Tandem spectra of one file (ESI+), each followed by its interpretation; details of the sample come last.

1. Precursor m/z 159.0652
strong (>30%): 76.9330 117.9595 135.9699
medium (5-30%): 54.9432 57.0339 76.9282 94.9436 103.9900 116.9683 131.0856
Reads as inorganic or metal-containing ion. Retention time: 4.5 min.

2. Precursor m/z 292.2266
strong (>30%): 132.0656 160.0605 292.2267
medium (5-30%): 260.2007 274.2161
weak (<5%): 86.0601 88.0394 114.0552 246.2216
Tentative composition C18H30NO2+. Retention time: 4.5 min.

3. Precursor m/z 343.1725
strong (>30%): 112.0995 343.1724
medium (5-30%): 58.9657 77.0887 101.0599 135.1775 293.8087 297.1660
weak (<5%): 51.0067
Fragments with one fitting formula: 101.0599 C5H9O2+. Retention time: 4.6 min.

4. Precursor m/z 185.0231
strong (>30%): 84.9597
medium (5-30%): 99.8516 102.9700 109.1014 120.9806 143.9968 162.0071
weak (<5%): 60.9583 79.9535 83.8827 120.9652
Probably not a sample metabolite as such: calcium adduct ion, CaC5H9N2O3+. Retention time: 4.4 min.

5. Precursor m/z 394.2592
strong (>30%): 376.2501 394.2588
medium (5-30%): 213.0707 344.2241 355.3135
Tentative composition C22H36NO5+. A better scan would help confirm this. Retention time: 4.5 min.

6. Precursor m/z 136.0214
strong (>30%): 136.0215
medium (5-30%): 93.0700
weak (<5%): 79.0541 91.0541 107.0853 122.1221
Tentative composition C7H6NS+. Retention time: 4.4 min.

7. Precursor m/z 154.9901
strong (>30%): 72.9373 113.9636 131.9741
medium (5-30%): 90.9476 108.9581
Reads as inorganic or metal-containing ion. Retention time: 4.6 min.

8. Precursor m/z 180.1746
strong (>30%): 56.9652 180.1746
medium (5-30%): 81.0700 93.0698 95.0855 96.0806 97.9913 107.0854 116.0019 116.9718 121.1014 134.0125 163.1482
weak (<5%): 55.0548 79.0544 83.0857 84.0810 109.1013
Ion formula C12H22N+; adduct and structure open. Possibly formed in the source. Retention time: 4.3 min.

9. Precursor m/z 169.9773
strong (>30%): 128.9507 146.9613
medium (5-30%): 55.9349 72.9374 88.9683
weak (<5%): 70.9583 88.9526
Reads as inorganic or metal-containing ion. Retention time: 4.3 min.

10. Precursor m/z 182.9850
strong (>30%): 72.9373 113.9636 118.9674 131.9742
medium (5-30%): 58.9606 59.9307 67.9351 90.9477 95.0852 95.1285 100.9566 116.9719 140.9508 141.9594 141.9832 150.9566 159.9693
Reads as inorganic or metal-containing ion. Retention time: 4.6 min.

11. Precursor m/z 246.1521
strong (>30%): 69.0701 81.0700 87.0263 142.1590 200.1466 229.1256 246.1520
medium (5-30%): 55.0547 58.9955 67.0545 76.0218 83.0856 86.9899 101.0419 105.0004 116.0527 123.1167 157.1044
[M+H]+ of C12H23NO2S, probably 2-octyl-1,3-thiazolidine-4-carboxylic acid, CCCCCCCCC1NC(C(=O)O)CS1. Likely class: Carboxylic acids and derivatives. Retention time: 4.4 min.
Peak formulas, by exact mass: 246.1520 = precursor; 229.1256 = C12H21O2S+ (loss of NH3); 200.1466 = C11H22NS+ (loss of CH2O2); 157.1044 = C9H17S+ (loss of C3H7NO2); 142.1590 = C9H20N+; 123.1167 = C9H15+; 116.0527 = C5H10NS+; 105.0004 = C3H5O2S+; 101.0419 = C5H9S+; 87.0263 = C4H7S+; 86.9899 = C3H3OS+; 83.0856 = C6H11+; 81.0700 = C6H9+; 76.0218 = C2H6NS+; 69.0701 = C5H9+; 67.0545 = C5H7+; 58.9955 = C2H3S+; 55.0547 = C4H7+
Chance of each structure for C12H23NO2S [M+H]+: 0.70 2-octyl-1,3-thiazolidine-4-carboxylic acid, CCCCCCCCC1NC(C(=O)O)CS1; 0.30 other

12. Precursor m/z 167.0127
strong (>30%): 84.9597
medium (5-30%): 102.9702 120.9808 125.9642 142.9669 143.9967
Reads as inorganic or metal-containing ion. Retention time: 4.6 min.

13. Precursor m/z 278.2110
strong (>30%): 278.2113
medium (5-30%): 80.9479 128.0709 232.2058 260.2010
Tentative composition C17H28NO2+. A better scan would help confirm this. Retention time: 4.3 min.
Peak formulas, by exact mass: 278.2113 = precursor; 260.2010 = C17H26NO+ (loss of H2O); 232.2058 = C16H26N+ (loss of CH2O2); 128.0709 = C6H10NO2+

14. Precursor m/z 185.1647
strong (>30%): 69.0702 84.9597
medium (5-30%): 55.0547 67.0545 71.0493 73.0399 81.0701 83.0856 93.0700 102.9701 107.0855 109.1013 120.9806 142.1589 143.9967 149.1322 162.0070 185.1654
Neutral losses: HNCO to 142.1589. Fragments with one fitting formula: 142.1589 C9H20N+, 109.1013 C8H13+, 83.0856 C6H11+, 81.0701 C6H9+, 73.0399 C2H5N2O+, 71.0493 C4H7O+, 69.0702 C5H9+, 67.0545 C5H7+, 55.0547 C4H7+. Retention time: 4.4 min.

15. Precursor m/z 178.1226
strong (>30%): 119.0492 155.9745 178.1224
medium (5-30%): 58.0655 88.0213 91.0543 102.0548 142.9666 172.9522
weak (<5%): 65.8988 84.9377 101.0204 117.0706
Ion formula C11H16NO+; adduct and structure open. Retention time: 4.3 min.

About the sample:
Organism or sample type: Homo sapiens
Instrument: Q Exactive
Run details: material: blood plasma; sampling clock time: 8:05; time: Visit1; clinical group: healthy baseline; extract: methanol-water (4:1); method: C18 positive mode Q Exactive
Study: ONR Primary - Human-Plasma
Repository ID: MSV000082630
